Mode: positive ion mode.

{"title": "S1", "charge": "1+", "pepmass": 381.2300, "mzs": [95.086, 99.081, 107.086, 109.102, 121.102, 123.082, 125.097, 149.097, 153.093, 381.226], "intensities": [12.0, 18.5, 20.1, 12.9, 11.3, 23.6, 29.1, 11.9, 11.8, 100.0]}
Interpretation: Tentatively the lipid MG 18:5;O2 (C21H32O6, [M+H]+). A better scan would help confirm this. tR 4.2 min.
Peaks:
95.086 C7H11+
99.081 C6H11O+
107.086 C8H11+
109.102 C8H13+
121.102 C9H13+
123.082 C8H11O+
125.097 C8H13O+
149.097 C10H13O+
381.226 precursor

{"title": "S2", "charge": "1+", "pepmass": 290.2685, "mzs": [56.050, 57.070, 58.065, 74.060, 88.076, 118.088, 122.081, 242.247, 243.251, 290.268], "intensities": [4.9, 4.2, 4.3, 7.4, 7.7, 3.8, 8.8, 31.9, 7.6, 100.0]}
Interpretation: Likely formula C16H35NO3 ([M+H]+, ion C16H36NO3+). tR 4.2 min.
Peaks:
56.050 C3H6N+
57.070 C4H9+
58.065 C3H8N+
74.060 C3H8NO+
88.076 C4H10NO+
118.088 C5H12NO2+
122.081 C4H12NO3+
242.247 C15H32NO+ (CH4O2 lost)
290.268 precursor
Structure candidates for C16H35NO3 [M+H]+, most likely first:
N,N-bis(2-hydroxyethyl)dodecan-1-amine oxide, CCCCCCCCCCCC[N+]([O-])(CCO)CCO 0.49
none of these 0.51

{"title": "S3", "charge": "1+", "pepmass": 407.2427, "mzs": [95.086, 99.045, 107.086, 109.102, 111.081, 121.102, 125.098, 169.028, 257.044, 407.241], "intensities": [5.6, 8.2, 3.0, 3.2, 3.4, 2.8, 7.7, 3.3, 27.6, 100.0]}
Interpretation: Best ion formula, uncertain: C23H35O6+. Another ion of the same compound would help confirm this. tR 4.2 min.

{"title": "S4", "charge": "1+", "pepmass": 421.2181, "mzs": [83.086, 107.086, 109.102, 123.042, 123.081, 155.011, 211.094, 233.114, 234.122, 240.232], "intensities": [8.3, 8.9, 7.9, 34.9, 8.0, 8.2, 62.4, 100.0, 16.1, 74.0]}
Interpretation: Small ions: 123.081 C8H11O+, 109.102 C8H13+, 107.086 C8H11+, 83.086 C6H11+. Formula candidates: C18H33N2O9+ 0.16. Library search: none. tR 4.2 min.

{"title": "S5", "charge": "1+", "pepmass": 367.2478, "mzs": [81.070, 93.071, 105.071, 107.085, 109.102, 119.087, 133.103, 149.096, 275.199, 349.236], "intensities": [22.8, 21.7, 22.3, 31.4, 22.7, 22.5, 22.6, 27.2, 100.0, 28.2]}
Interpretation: Tentatively the lipid MG 18:4;O (C21H34O5, [M+H]+). tR 4.2 min.
Peaks:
81.070 C6H9+
93.071 C7H9+
105.071 C8H9+
107.085 C8H11+
109.102 C8H13+
119.087 C9H11+
149.096 C10H13O+
275.199 C18H27O2+ (C3H8O3 lost)
349.236 C21H33O4+ (H2O lost)

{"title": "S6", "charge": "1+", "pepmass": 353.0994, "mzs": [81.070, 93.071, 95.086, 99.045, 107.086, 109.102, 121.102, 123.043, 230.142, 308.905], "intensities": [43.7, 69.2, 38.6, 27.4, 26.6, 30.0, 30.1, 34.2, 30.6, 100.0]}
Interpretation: Small ions: 121.102 C9H13+, 109.102 C8H13+, 107.086 C8H11+, 95.086 C7H11+, 93.071 C7H9+, 81.070 C6H9+. No confident formula. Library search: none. tR 4.2 min.

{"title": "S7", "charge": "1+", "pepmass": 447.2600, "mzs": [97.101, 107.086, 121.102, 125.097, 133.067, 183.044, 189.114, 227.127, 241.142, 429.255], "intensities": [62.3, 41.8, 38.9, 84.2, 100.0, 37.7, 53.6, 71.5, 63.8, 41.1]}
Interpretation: Ion formula C22H39O9+; adduct and structure open. Class: Glycerolipids. tR 4.2 min.
Peaks:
97.101 C7H13+
107.086 C8H11+
121.102 C9H13+
125.097 C8H13O+
183.044 C12H7O2+
227.127 C12H19O4+
241.142 C13H21O4+

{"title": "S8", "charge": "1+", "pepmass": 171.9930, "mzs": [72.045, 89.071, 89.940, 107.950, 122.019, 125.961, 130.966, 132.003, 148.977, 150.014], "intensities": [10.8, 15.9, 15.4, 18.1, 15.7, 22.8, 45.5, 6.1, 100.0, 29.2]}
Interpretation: Reads as inorganic or metal-containing ion. tR 4.2 min.

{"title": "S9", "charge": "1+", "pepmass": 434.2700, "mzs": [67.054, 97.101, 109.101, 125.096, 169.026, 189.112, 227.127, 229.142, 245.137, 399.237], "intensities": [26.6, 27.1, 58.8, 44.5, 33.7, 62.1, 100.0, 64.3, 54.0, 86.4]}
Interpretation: Small ions: 109.101 C8H13+, 97.101 C7H13+, 67.054 C5H7+. No confident formula. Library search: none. tR 4.2 min.

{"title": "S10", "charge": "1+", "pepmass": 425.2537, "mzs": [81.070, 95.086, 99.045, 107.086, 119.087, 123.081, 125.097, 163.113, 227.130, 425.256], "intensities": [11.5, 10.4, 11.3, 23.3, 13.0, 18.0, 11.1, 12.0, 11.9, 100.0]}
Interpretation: Best ion formula, uncertain: C23H37O7+. tR 4.2 min.
Peaks:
81.070 C6H9+
95.086 C7H11+
99.045 C5H7O2+
107.086 C8H11+
119.087 C9H11+
123.081 C8H11O+
125.097 C8H13O+
163.113 C11H15O+
227.130 C12H19O4+
425.256 precursor

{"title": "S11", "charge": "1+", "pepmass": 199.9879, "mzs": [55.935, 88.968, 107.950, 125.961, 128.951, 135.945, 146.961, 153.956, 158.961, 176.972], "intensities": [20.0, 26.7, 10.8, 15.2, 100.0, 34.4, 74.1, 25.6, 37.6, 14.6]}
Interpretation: Reads as inorganic or metal-containing ion. tR 4.2 min.

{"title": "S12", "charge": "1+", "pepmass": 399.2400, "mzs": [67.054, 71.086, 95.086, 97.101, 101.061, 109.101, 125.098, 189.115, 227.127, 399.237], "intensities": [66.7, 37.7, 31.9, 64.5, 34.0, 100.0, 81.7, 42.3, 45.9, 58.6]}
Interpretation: Likely formula C21H34O7 ([M+H]+, ion C21H35O7+). tR 4.2 min.
Peaks:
67.054 C5H7+
71.086 C5H11+
95.086 C7H11+
97.101 C7H13+
101.061 C5H9O2+
109.101 C8H13+
227.127 C12H19O4+
399.237 precursor

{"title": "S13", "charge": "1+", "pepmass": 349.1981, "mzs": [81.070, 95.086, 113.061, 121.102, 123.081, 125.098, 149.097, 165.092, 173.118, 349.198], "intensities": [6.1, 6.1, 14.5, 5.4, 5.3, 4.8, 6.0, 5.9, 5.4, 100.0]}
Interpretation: Best ion formula, uncertain: C20H29O5+. A better scan would help confirm this. tR 4.2 min.
Peaks:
81.070 C6H9+
95.086 C7H11+
113.061 C6H9O2+
121.102 C9H13+
123.081 C8H11O+
149.097 C10H13O+
165.092 C10H13O2+
173.118 C9H17O3+
349.198 precursor

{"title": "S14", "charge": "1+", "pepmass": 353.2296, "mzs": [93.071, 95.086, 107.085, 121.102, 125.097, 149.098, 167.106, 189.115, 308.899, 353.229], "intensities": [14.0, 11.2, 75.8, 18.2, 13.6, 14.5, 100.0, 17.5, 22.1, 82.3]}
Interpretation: Likely formula C20H32O5 ([M+H]+, ion C20H33O5+). A better scan would help confirm this. tR 4.2 min.
Peaks:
93.071 C7H9+
95.086 C7H11+
107.085 C8H11+
121.102 C9H13+
125.097 C8H13O+
167.106 C10H15O2+
353.229 precursor

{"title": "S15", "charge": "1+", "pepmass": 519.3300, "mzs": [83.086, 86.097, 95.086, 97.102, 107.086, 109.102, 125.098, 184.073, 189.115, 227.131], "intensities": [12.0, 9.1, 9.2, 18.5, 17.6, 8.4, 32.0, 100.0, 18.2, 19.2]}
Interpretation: Small ions: 109.102 C8H13+, 107.086 C8H11+, 97.102 C7H13+, 95.086 C7H11+, 86.097 C5H12N+, 83.086 C6H11+. No confident formula. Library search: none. tR 4.2 min.

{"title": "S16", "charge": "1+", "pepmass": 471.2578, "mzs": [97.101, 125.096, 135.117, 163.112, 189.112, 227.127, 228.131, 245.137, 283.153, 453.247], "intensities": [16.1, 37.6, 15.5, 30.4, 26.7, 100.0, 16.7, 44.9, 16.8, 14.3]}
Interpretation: Likely formula C24H38O9 ([M+H]+, ion C24H39O9+). tR 4.3 min.
Peaks:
97.101 C7H13+
125.096 C8H13O+
135.117 C10H15+
163.112 C11H15O+
189.112 C9H17O4+
227.127 C12H19O4+
245.137 C12H21O5+
283.153 C15H23O5+
453.247 C24H37O8+ (H2O lost)

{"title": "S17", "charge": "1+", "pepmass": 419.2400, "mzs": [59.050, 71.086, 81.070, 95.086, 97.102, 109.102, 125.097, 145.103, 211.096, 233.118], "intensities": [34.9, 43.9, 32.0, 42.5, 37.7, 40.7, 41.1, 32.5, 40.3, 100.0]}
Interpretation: Small ions: 125.097 C8H13O+, 109.102 C8H13+, 97.102 C7H13+, 95.086 C7H11+, 81.070 C6H9+, 71.086 C5H11+, 59.050 C3H7O+. Formula candidates: C24H35O6+ 0.12. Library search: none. tR 4.3 min.

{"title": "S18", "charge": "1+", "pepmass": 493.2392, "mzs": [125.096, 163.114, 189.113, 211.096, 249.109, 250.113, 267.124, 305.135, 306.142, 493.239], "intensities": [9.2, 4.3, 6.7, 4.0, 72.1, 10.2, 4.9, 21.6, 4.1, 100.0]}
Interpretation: Likely formula C24H38O9 ([M+Na]+, ion C24H38NaO9+). tR 4.3 min.
Peaks:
125.096 C8H13O+
189.113 C9H17O4+
211.096 C11H15O4+
249.109 C12H18NaO4+
267.124 C14H19O5+
305.135 C15H22NaO5+
493.239 precursor

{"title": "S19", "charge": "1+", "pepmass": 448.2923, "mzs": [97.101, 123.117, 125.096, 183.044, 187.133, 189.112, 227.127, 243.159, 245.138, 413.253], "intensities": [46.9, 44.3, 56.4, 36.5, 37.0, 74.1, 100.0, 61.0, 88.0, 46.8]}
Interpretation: Best ion formula, uncertain: C22H42NO8+. tR 4.3 min.
Peaks:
97.101 C7H13+
123.117 C9H15+
125.096 C8H13O+
183.044 C12H7O2+
187.133 C10H19O3+
189.112 C9H17O4+
227.127 C12H19O4+
243.159 C13H23O4+
245.138 C12H21O5+
413.253 C22H37O7+ (H2O + NH3 lost)

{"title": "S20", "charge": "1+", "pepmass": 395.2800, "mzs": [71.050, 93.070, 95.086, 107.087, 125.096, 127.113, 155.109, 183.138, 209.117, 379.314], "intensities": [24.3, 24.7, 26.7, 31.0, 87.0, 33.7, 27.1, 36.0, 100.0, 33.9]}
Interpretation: Likely formula C23H38O5 ([M+H]+, ion C23H39O5+). A better scan would help confirm this. tR 4.3 min.
Peaks:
71.050 C4H7O+
93.070 C7H9+
95.086 C7H11+
107.087 C8H11+
125.096 C8H13O+
183.138 C11H19O2+
209.117 C12H17O3+

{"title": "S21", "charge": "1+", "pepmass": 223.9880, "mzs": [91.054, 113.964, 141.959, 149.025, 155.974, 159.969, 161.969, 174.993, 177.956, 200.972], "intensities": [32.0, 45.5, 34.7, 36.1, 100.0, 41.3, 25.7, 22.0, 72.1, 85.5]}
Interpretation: Reads as inorganic or metal-containing ion. tR 4.3 min.

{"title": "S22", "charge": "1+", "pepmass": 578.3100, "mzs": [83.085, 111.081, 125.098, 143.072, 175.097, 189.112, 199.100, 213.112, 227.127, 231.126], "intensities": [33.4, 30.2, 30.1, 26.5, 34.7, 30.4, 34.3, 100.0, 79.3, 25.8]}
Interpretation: Small ions: 83.085 C6H11+. No confident formula. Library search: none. tR 4.3 min.

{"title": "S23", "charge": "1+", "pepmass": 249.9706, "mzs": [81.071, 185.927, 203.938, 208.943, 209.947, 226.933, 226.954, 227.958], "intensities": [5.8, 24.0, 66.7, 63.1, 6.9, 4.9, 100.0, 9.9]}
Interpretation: Reads as inorganic or metal-containing ion. tR 4.3 min.

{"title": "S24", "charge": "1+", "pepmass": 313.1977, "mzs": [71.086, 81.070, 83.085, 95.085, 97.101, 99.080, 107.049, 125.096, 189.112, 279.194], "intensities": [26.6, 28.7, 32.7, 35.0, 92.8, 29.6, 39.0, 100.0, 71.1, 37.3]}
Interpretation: Best ion formula, uncertain: C17H29O5+. A better scan would help confirm this. tR 4.3 min.
Peaks:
71.086 C5H11+
81.070 C6H9+
83.085 C6H11+
95.085 C7H11+
97.101 C7H13+
99.080 C6H11O+
107.049 C7H7O+
125.096 C8H13O+
189.112 C9H17O4+

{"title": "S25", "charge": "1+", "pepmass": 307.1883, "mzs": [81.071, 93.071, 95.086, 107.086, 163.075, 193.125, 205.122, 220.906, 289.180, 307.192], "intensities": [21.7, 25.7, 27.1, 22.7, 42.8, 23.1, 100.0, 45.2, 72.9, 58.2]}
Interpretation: Tentatively the lipid FA 18:5;O2 (C18H26O4, [M+H]+). tR 4.3 min.
Peaks:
81.071 C6H9+
93.071 C7H9+
95.086 C7H11+
107.086 C8H11+
163.075 C10H11O2+
205.122 C13H17O2+
289.180 C18H25O3+ (H2O lost)
307.192 precursor

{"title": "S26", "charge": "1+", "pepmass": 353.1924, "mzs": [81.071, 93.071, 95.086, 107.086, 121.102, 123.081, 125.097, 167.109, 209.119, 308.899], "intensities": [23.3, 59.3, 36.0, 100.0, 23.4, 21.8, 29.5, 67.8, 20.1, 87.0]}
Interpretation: Ion formula C19H29O6+; adduct and structure open. A better scan would help confirm this. tR 4.3 min.
Peaks:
81.071 C6H9+
93.071 C7H9+
95.086 C7H11+
107.086 C8H11+
121.102 C9H13+
123.081 C8H11O+
125.097 C8H13O+
209.119 C12H17O3+

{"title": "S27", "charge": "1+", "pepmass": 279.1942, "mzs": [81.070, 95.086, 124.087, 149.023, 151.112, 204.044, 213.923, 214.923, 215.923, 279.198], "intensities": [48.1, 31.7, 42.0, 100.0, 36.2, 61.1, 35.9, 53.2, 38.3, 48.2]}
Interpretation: Best ion formula, uncertain: C17H27O3+. tR 4.3 min.

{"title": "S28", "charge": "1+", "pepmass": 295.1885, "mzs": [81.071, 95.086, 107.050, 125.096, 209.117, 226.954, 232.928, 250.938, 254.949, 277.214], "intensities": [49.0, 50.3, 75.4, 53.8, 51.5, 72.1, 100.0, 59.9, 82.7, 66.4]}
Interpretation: Likely formula C17H26O4 ([M+H]+, ion C17H27O4+). A better scan would help confirm this. tR 4.3 min.
Peaks:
81.071 C6H9+
95.086 C7H11+
107.050 C7H7O+
125.096 C8H13O+
209.117 C12H17O3+ (C5H10O lost)

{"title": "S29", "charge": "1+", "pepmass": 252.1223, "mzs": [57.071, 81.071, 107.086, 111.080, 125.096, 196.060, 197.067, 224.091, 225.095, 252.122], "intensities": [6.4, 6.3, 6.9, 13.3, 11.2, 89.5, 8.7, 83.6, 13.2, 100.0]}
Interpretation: Tentatively CCOC(=O)c1cc(C(=O)OCC)c(C)nc1C (C13H17NO4, [M+H]+). tR 4.3 min.
Peaks:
57.071 C4H9+
81.071 C6H9+
107.086 C8H11+
111.080 C7H11O+
125.096 C8H13O+
196.060 C9H10NO4+ (C4H8 lost)
224.091 C11H14NO4+ (C2H4 lost)
252.122 precursor
Structure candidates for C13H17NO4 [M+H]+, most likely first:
CCOC(=O)c1cc(C(=O)OCC)c(C)nc1C 0.68
diethyl 2-ethylpyridine-3,5-dicarboxylate, CCOC(=O)c1cnc(CC)c(C(=O)OCC)c1 0.08
none of these 0.24

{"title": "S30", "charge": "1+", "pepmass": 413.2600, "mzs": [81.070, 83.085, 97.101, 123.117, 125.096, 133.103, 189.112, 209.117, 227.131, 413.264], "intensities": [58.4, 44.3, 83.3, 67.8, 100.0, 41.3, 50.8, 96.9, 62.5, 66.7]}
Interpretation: Small ions: 123.117 C9H15+, 97.101 C7H13+, 83.085 C6H11+, 81.070 C6H9+. No confident formula. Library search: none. tR 4.3 min.

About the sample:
Source: Homo sapiens
Instrument: Q Exactive
Preparation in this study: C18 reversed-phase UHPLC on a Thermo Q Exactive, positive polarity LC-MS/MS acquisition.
This injection: material: feces; method: C18 RP-UHPLC, positive mode, Q Exactive
Data set: ONR HumanStudy
Keywords: Sleep
